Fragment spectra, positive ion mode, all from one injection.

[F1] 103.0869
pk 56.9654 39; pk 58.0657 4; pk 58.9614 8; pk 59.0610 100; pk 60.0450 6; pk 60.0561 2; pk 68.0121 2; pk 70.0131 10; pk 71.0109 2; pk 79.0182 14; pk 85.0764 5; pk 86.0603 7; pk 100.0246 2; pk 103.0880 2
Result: Tentative composition C4H11N2O+. The call may need more than this one scan. RT = 35.9 min.
Peak assignments: 58.0657 = C3H8N+ (CH3NO lost); 59.0610 = C2H7N2+ (C2H4O lost); 60.0450 = C2H6NO+ (C2H5N lost); 85.0764 = C4H9N2+ (H2O lost); 86.0603 = C4H8NO+ (NH3 lost)

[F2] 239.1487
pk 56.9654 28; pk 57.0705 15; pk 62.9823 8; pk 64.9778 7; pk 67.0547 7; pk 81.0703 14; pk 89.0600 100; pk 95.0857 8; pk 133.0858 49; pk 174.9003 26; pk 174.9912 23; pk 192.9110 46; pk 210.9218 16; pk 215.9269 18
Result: Tentatively pentaethylene glycol, OCCOCCOCCOCCOCCO or a related isomer (C10H22O6, [M+H]+). RT = 35.9 min.
Peak assignments: 57.0705 = C4H9+; 67.0547 = C5H7+; 81.0703 = C6H9+; 89.0600 = C4H9O2+; 95.0857 = C7H11+; 133.0858 = C6H13O3+
Candidates for C10H22O6 [M+H]+, with the chance of each: pentaethylene glycol, OCCOCCOCCOCCOCCO (0.31); not listed (0.69)

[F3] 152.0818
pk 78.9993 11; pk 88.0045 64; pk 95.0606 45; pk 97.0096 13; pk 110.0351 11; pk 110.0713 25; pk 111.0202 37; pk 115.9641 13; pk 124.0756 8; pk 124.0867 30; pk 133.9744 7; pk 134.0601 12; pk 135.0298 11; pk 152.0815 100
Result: Tentative composition C7H10N3O+. RT = 35.9 min

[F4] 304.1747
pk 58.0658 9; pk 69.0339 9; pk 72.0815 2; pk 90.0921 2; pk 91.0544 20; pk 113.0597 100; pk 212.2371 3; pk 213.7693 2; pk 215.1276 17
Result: [M+NH4]+ of C14H22O6, probably C=C(C)C(=O)OCCOCCOCCOC(=O)C(=C)C. Class: Carboxylic acids and derivatives. RT = 36.0 min.
Peak assignments: 69.0339 = C4H5O+; 91.0544 = C7H7+; 113.0597 = C6H9O2+; 215.1276 = C11H19O4+ (C3H7NO2 lost)
Candidates for C14H22O6 [M+NH4]+, with the chance of each: C=C(C)C(=O)OCCOCCOCCOC(=O)C(=C)C (0.75); not listed (0.25)

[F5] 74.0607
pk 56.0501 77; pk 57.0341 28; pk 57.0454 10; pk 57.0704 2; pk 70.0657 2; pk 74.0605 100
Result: Tentative composition C3H8NO+. RT = 36.0 min.
Peak assignments: 56.0501 = C3H6N+ (H2O lost); 57.0341 = C3H5O+ (NH3 lost); 74.0605 = C3H8NO+ precursor
Candidates for C3H7NO [M+H]+, with the chance of each: 2-aminoprop-2-en-1-ol, C=C(N)CO (0.15); N-Methylacetamide, CNC(C)=O (0.11); Propanamide, CCC(N)=O (0.09); 3-aminoprop-2-en-1-ol, NC=CCO (0.08); Aminoacetone, CC(=O)CN (0.07); not listed (0.50)

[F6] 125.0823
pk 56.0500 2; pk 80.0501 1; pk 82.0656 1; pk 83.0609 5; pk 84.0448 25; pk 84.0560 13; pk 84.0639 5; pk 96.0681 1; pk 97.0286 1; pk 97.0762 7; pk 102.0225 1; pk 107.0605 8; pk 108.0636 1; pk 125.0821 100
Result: Small ions: 97.0762 C5H9N2+, 84.0560 C3H6N3+, 84.0448 C4H6NO+. Commonly read as 84.0448 (glutamate or glutamine fragment), though other structures fit. RT = 36.0 min

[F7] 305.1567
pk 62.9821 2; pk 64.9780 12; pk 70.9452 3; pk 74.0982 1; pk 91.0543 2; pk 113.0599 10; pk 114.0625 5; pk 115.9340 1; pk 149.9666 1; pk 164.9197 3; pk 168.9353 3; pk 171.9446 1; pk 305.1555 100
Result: Small ions: 113.0599 C6H9O2+, 91.0543 C7H7+. Commonly read as 91.0543 (benzyl or tropylium), though other structures fit. RT = 36.1 min

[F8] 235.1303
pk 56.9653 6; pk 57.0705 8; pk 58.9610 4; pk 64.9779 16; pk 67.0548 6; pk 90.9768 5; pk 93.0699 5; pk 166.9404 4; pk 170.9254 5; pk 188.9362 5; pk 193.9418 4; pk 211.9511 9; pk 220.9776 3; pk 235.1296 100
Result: Small ions: 93.0699 C7H9+. RT = 36.1 min

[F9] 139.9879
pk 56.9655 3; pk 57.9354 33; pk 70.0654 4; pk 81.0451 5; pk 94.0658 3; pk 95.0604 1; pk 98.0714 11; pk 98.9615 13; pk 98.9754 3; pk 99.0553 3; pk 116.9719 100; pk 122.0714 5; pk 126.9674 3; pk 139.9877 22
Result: No annotation. RT = 36.1 min

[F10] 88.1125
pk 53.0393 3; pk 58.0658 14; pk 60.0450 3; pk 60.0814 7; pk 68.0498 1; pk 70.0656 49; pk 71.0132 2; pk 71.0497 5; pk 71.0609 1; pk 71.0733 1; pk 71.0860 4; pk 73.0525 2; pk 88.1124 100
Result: Likely formula C5H13N ([M+H]+, ion C5H14N+). RT = 36.1 min

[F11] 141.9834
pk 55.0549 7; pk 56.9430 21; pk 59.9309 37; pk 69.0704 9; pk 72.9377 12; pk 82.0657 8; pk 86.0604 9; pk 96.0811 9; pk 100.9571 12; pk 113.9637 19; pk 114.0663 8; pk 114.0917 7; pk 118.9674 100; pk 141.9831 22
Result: Not annotated. RT = 36.1 min

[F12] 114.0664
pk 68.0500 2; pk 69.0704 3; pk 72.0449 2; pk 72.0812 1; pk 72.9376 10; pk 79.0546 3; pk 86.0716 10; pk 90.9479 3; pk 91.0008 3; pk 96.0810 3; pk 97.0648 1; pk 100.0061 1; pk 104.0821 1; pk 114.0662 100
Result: Tentatively Creatinine, CN1CC(=O)NC1=N or a related isomer (C4H7N3O, [M+H]+). RT = 36.2 min

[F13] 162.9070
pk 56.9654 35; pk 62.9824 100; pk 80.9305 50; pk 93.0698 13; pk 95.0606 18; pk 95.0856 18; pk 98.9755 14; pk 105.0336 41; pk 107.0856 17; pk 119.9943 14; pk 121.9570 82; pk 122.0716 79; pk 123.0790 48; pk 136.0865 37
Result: No confident match or formula. RT = 36.2 min

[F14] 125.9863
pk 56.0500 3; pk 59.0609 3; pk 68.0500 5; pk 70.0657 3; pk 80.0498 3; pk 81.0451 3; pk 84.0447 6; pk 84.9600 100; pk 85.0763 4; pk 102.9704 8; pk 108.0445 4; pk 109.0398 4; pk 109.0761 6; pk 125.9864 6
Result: Reads as calcium adduct ion (CaC3H4NO2+). RT = 36.2 min

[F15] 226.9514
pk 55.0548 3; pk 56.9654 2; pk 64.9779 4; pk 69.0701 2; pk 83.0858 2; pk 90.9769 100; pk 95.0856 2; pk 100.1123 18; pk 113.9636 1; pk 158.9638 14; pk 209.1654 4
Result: Reads as salt cluster ion (C3H3O6Na4+). RT = 36.2 min

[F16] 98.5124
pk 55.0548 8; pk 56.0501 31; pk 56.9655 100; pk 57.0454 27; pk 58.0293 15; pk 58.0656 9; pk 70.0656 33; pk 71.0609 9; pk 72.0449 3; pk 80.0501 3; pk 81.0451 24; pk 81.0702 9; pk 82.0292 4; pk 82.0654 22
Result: Unknown. RT = 36.3 min

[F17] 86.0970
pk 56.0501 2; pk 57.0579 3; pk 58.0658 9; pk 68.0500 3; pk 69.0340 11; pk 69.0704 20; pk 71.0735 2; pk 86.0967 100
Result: Neutral losses: NH3 to 69.0704, C2H4 to 58.0658. RT = 36.3 min

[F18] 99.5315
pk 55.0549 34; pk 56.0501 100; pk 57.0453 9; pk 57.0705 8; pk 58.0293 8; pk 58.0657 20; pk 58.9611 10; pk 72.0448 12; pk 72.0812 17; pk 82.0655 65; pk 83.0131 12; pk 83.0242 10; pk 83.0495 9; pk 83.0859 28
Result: Unknown. RT = 36.3 min

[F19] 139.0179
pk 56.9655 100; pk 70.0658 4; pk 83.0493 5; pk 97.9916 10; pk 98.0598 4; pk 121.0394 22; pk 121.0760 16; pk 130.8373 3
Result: Unassigned. RT = 36.3 min

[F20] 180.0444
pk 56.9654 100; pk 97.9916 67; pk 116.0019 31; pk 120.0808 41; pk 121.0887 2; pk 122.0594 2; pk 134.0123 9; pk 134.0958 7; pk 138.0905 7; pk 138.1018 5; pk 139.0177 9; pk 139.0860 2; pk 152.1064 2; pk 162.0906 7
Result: Reads as calcium adduct ion (CaC6H10N3O+). RT = 36.3 min

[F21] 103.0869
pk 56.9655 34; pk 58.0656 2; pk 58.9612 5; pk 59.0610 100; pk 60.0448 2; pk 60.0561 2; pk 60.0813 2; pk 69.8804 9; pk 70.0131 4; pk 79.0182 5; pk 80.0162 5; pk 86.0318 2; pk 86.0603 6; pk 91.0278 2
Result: Tentative composition C4H11N2O+. The call may need more than this one scan. RT = 36.3 min.
Peak assignments: 59.0610 = C2H7N2+ (C2H4O lost); 86.0603 = C4H8NO+ (NH3 lost)

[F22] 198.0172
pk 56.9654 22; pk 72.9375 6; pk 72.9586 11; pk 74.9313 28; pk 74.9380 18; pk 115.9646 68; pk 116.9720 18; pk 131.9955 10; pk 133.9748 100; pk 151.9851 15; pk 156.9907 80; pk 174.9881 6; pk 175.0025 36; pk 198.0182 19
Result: Likely inorganic or metal-containing ion. RT = 36.3 min

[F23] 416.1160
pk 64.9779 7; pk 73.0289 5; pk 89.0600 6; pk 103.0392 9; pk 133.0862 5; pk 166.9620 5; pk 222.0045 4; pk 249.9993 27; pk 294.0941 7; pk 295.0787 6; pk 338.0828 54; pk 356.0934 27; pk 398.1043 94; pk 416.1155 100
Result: Likely formula C15H23NO11 ([M+Na]+, ion C15H23NNaO11+). RT = 36.4 min

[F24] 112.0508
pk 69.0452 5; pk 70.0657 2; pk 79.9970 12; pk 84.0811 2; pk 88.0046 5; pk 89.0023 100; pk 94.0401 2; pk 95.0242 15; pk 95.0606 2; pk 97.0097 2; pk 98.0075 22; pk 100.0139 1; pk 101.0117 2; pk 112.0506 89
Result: Tentative composition C4H6N3O+. Much of the strong signal is not assigned to this ion. RT = 36.4 min

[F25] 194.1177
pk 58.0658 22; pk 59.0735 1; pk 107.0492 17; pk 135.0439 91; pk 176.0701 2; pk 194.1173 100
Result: [M]+ of C11H16NO2; best candidate, uncertain: (4-carboxyphenyl)methyl-trimethylazanium, C[N+](C)(C)Cc1ccc(C(=O)O)cc1. RT = 36.4 min.
Peak assignments: 58.0658 = C3H8N+; 107.0492 = C7H7O+ (C4H9NO lost); 135.0439 = C8H7O2+ (C3H9N lost); 194.1173 = C11H16NO2+ precursor
Candidates for C11H16NO2 [M]+, with the chance of each: (4-carboxyphenyl)methyl-trimethylazanium, C[N+](C)(C)Cc1ccc(C(=O)O)cc1 (0.58); (3-carboxyphenyl)methyl-trimethylazanium, C[N+](C)(C)Cc1cccc(C(=O)O)c1 (0.06); not listed (0.36)

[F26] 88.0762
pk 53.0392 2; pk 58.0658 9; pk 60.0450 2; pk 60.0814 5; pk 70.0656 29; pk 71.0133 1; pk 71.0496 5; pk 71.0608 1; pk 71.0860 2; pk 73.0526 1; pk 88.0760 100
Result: Likely formula C4H9NO ([M+H]+, ion C4H10NO+). RT = 36.4 min.
Peak assignments: 53.0392 = C4H5+ (H2O + NH3 lost); 58.0658 = C3H8N+ (CH2O lost); 60.0450 = C2H6NO+ (C2H4 lost); 60.0814 = C3H10N+ (CO lost); 70.0656 = C4H8N+ (H2O lost); 71.0496 = C4H7O+ (NH3 lost); 88.0760 = C4H10NO+ precursor
Candidates for C4H9NO [M+H]+, with the chance of each: 2-methylazetidin-2-ol, CC1(O)CCN1 (0.07); 3-aminobut-3-en-2-ol, C=C(N)C(C)O (0.05); 1-imino-2-methylpropan-2-ol, CC(C)(O)C=N (0.03); not listed (0.85)

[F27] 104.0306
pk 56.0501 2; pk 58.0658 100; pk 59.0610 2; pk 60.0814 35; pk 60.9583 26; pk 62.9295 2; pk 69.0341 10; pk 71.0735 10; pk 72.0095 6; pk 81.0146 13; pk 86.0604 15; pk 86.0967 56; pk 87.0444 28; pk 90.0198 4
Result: No confident match or formula. RT = 36.4 min

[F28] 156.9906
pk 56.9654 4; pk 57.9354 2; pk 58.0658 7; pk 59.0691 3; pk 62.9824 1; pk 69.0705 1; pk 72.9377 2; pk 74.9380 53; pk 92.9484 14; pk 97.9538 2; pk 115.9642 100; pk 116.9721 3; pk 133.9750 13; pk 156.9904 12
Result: Likely inorganic or metal-containing ion. RT = 36.4 min

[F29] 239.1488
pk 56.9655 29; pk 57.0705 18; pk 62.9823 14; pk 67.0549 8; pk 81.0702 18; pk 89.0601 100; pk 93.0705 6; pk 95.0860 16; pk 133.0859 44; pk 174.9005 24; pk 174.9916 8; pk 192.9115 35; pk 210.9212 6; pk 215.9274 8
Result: Tentatively pentaethylene glycol, OCCOCCOCCOCCOCCO or a related isomer (C10H22O6, [M+H]+). RT = 36.5 min.
Peak assignments: 57.0705 = C4H9+; 67.0549 = C5H7+; 81.0702 = C6H9+; 89.0601 = C4H9O2+; 93.0705 = C7H9+; 95.0860 = C7H11+; 133.0859 = C6H13O3+
Candidates for C10H22O6 [M+H]+, with the chance of each: pentaethylene glycol, OCCOCCOCCOCCOCCO (0.31); not listed (0.69)

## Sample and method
MS platform: Q Exactive Plus
Study design: Large intestine from mice infected with Trypanosoma cruzi or uninfected, treated with carnitine, benznidazole or vehicle during acute Chagas disease. The study examines metabolic effects of treatment on the tissue.
Sample metadata: run type: blank
Data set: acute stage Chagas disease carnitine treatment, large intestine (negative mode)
Keywords: Chagas disease, acute stage, Trypanosoma cruzi, carnitine, benznidazole
